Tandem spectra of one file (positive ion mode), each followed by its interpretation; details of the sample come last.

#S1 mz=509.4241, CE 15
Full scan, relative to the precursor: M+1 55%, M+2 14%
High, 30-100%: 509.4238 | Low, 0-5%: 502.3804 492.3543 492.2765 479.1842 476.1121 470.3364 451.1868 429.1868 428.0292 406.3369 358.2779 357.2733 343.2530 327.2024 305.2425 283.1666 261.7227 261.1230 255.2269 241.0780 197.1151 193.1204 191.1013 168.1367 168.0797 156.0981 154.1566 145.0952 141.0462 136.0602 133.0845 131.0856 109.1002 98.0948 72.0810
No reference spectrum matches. No formula scored well. Fragments with one fitting formula: 154.1566 C10H20N+, 145.0952 C6H13N2O2+, 98.0948 C6H12N+, 72.0810 C4H10N+. Elutes at 2.2 min.

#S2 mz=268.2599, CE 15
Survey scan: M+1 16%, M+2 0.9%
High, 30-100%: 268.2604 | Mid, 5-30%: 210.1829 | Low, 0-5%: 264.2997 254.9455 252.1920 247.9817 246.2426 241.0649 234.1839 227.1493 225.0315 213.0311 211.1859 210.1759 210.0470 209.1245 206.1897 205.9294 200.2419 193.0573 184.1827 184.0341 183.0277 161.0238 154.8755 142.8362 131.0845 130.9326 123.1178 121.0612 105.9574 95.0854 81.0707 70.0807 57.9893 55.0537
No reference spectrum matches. No formula scored well. Fragments with one fitting formula: 55.0537 C4H7+. Elutes at 2.2 min.

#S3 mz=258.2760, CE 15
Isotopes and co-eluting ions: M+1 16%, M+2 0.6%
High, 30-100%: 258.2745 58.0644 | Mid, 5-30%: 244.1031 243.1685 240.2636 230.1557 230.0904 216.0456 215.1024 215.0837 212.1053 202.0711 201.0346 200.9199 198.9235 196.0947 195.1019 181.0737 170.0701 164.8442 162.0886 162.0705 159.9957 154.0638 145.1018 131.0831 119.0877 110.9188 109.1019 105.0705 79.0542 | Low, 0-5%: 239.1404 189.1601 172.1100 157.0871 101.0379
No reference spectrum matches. No formula scored well. Losses from the precursor: H2O to 240.2636. Fragments with one fitting formula: 58.0644 C3H8N+. Elutes at 2.2 min.

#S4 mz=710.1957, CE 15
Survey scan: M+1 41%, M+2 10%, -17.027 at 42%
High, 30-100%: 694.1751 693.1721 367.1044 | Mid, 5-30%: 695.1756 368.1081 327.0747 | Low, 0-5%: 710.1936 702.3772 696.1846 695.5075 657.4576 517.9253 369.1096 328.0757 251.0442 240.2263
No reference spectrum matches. Tentative formulas, best first: C30H36N3O17+ (87% of fragment height); C42H32NO10+ (87% of fragment height). Losses from the precursor: NH3 to 693.1721. Elutes at 2.2 min.

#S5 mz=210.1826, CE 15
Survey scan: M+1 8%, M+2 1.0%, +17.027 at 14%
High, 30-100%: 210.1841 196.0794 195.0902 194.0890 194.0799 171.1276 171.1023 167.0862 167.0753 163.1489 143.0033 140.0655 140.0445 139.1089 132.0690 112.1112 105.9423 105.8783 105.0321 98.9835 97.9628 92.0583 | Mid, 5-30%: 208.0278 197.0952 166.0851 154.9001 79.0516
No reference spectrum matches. No formula scored well. Fragments with one fitting formula: 112.1112 C7H14N+. Elutes at 2.2 min.

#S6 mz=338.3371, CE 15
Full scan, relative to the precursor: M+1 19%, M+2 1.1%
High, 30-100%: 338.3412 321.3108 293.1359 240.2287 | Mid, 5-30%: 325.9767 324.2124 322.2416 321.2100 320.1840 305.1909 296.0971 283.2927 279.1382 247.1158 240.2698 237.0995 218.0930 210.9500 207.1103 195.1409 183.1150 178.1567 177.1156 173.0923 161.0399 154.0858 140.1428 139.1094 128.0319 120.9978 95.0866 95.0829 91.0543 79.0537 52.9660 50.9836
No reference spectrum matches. No formula scored well. Losses from the precursor: NH3 to 321.3108. Fragments with one fitting formula: 95.0866 C7H11+. Elutes at 2.2 min.

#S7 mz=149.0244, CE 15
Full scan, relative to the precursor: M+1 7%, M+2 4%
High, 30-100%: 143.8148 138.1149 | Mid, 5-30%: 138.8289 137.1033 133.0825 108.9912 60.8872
Ion formula probably C8H5O3+. This scan alone may not settle the call. Some main peaks are unassigned, so the spectrum may be mixed. Elutes at 2.3 min.

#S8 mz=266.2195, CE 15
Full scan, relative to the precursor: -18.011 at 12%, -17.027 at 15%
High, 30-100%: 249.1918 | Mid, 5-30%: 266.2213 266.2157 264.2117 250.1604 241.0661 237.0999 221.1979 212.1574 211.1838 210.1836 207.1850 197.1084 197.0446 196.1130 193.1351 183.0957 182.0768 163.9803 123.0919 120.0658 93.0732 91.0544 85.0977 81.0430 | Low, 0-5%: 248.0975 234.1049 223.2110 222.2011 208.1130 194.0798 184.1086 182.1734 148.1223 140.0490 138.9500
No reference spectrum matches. No formula scored well. Losses from the precursor: NH3 to 249.1918, CH3NO to 221.1979. Elutes at 2.3 min.

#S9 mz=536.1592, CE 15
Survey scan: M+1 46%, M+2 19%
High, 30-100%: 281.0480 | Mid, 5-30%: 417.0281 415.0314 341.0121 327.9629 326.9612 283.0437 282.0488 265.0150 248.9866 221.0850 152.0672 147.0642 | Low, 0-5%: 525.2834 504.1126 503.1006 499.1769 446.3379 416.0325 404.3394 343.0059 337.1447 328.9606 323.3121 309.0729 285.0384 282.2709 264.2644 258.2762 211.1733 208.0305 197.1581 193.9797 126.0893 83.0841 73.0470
Likely siloxane background ion. Elutes at 2.3 min.

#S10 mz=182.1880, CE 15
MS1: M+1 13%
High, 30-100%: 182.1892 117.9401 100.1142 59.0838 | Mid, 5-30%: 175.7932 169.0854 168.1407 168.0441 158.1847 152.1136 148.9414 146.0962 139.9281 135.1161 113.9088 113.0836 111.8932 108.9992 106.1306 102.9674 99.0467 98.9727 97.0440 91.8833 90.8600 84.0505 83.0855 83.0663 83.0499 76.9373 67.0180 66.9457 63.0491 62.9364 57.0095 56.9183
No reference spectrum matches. No formula scored well. Fragments with one fitting formula: 59.0838 C4H11+. Elutes at 2.3 min.

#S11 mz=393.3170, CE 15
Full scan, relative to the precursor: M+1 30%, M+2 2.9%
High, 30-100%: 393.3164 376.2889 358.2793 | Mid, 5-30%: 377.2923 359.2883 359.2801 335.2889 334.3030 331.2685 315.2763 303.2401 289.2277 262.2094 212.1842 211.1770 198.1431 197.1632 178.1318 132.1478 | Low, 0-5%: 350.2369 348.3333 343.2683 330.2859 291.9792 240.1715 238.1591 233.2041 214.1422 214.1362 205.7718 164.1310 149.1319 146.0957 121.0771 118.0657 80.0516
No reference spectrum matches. No formula scored well. Losses from the precursor: NH3 to 376.2889, H2O + NH3 to 358.2793. Fragments with one fitting formula: 132.1478 C6H18N3+. Elutes at 2.4 min.

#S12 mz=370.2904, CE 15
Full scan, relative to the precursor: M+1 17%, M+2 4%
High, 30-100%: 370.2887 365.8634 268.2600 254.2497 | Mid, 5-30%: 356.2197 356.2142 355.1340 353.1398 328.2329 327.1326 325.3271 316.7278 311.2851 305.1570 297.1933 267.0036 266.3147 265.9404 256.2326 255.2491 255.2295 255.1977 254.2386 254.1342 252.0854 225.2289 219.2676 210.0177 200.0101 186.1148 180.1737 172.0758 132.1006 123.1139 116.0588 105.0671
Ion formula probably C23H41KN+. Another ion of the same compound would help confirm this. Some main peaks are unassigned, so the spectrum may be mixed. Elutes at 2.4 min.

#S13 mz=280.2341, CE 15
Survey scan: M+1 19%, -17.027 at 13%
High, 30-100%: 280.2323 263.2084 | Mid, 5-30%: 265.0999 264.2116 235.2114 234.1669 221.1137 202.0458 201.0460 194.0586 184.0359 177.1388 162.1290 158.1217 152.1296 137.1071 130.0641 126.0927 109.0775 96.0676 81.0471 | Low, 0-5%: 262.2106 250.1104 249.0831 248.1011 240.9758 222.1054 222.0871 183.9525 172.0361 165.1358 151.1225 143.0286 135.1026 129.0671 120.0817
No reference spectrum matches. No formula scored well. Losses from the precursor: NH3 to 263.2084, CH3NO to 235.2114. Elutes at 2.4 min.

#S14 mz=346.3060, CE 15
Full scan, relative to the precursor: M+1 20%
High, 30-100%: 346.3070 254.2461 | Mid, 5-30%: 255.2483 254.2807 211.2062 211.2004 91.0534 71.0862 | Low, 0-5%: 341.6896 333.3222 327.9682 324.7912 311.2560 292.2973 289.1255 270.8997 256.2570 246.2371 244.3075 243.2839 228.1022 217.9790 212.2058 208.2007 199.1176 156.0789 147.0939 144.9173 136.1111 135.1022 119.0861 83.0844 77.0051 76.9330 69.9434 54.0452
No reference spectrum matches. No formula scored well. Fragments with one fitting formula: 83.0844 C6H11+, 71.0862 C5H11+. Elutes at 2.4 min.

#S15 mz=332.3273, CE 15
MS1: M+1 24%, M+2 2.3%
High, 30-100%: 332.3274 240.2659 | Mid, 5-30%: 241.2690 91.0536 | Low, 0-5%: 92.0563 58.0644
[M]+ of C23H42N; probably Benzyl-dimethyl-tetradecylammonium, CCCCCCCCCCCCCC[N+](C)(C)Cc1ccccc1 or a near isomer. This scan alone may not settle the call. Elutes at 2.5 min.
Peak assignments: m/z 332.3274 C23H42N+ precursor; m/z 240.2659 C16H34N+ (loss of C7H8); m/z 91.0536 C7H7+
Ranked candidates for C23H42N [M]+: Benzyl-dimethyl-tetradecylammonium, CCCCCCCCCCCCCC[N+](C)(C)Cc1ccccc1: 88%; not listed: 12%

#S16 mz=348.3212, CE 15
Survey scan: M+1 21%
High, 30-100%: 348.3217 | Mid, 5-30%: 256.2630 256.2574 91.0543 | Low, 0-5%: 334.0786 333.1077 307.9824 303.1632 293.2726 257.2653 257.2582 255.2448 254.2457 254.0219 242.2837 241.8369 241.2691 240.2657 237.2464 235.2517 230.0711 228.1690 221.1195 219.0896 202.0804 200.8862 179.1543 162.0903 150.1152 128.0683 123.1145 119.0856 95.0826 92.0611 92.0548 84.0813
Ion formula probably C23H42NO+. The call may need more than this one scan. Elutes at 2.5 min.

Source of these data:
Acquired on: Waters SYNAPT G2-S
